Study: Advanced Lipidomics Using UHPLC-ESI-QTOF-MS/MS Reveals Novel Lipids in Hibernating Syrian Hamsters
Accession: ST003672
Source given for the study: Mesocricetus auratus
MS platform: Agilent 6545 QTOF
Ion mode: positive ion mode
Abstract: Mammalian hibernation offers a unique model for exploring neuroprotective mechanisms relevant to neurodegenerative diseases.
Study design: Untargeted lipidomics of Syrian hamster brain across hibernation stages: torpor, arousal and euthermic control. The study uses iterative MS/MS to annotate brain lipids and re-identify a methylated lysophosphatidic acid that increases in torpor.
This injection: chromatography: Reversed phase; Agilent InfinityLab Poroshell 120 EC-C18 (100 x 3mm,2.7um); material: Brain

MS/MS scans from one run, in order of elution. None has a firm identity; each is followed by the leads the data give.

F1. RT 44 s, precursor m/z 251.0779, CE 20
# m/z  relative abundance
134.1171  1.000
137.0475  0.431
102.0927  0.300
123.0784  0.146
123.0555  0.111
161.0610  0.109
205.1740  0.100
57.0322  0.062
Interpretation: Low-mass fragments fit 134.1171 C6H16NO2+, 57.0322 C3H5O+. Ranked ion formulas (unconfirmed): C8H16N2O5P+ (score 0.11, explains 92%). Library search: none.

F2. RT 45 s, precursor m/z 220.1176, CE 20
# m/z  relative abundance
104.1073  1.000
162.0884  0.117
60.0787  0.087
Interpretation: Best ion formula, uncertain: C9H18NO5+. Confidence 0.85.
Fragment ions: 104.1073 C5H14NO+ (loss of C4H4O4)

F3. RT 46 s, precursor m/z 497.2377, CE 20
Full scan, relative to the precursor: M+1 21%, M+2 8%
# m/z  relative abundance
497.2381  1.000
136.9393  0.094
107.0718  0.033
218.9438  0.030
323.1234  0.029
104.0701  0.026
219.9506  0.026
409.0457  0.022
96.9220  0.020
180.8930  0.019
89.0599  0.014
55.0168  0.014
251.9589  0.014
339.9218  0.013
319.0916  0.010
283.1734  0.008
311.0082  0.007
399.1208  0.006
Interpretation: Low-mass fragments fit 104.0701 C4H10NO2+, 89.0599 C4H9O2+, 55.0168 C3H3O+. Possible markers: 89.0599 (polyethylene glycol unit). No formula scored well. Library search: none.

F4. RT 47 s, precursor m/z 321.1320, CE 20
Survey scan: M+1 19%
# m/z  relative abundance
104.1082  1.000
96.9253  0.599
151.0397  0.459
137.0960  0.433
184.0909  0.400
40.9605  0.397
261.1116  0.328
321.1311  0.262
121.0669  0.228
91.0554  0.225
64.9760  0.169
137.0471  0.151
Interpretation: Losses from the precursor: C2H4O2 to 261.1116. Low-mass fragments fit 104.1082 C5H14NO+. Possible markers: 104.1082 (choline). No formula scored well. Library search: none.

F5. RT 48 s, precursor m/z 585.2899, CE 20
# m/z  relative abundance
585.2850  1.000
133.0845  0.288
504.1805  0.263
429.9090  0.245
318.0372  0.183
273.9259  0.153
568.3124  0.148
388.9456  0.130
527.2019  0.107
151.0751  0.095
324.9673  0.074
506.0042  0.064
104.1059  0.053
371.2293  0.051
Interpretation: Composition C24H50KO13+; not identified further. Another ion of the same compound would help confirm this.

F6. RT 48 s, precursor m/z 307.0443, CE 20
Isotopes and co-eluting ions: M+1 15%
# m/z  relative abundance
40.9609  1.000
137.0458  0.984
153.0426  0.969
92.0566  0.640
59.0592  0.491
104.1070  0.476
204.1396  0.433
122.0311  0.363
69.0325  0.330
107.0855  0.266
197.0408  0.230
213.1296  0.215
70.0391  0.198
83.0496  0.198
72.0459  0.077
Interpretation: Low-mass fragments fit 104.1070 C5H14NO+, 72.0459 C3H6NO+, 59.0592 C2H7N2+. Possible markers: 104.1070 (choline). No formula scored well. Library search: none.

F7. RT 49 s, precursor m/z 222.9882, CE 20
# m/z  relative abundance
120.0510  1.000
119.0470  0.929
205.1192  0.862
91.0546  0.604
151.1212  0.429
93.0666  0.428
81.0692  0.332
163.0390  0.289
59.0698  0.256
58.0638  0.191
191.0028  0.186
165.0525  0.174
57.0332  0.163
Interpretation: Low-mass fragments fit 57.0332 C3H5O+. No formula scored well. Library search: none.

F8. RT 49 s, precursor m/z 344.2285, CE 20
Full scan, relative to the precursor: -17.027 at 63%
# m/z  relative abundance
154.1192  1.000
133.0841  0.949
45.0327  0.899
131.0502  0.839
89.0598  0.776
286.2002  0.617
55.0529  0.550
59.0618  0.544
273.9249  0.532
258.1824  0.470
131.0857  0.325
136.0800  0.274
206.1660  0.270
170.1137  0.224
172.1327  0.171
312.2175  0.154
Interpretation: Low-mass fragments fit 89.0598 C4H9O2+, 59.0618 C2H7N2+, 55.0529 C4H7+, 45.0327 C2H5O+. Possible markers: 89.0598 (polyethylene glycol unit). No formula scored well. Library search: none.
